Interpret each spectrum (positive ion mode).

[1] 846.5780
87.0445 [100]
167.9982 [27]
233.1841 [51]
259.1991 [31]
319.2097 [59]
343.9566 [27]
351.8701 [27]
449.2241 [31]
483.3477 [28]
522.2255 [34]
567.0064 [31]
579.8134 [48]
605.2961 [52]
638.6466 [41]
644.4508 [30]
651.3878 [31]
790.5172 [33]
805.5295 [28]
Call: Losses from the precursor: C4H8 to 790.5172. Small ions: 87.0445 C4H7O2+. tR 6.9 min.

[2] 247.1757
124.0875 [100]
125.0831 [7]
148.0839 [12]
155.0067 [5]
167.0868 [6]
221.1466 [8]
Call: Formula candidates: C10H23N4O3+ 0.10. tR 7.2 min.

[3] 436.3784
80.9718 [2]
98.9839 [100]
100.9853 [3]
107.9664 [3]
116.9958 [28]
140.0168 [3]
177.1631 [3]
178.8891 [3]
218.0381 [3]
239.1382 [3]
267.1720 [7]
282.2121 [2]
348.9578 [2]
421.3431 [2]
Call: Ion formula probably C27H50NO3+. This ion alone may not settle the call. Much of the strong signal is not assigned to this ion. tR 9.0 min.

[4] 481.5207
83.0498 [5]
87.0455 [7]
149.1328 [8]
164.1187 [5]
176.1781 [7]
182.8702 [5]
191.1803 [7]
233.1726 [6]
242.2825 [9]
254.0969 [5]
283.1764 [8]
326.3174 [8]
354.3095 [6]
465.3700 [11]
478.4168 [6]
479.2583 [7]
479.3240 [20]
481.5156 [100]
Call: Small ions: 149.1328 C11H17+, 83.0498 C5H7O+. tR 9.6 min.

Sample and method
MS platform: maXis
Study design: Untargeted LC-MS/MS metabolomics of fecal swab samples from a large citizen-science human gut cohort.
Run type: blank
Title: AmericanGut3K dataset
Tags: Fecal
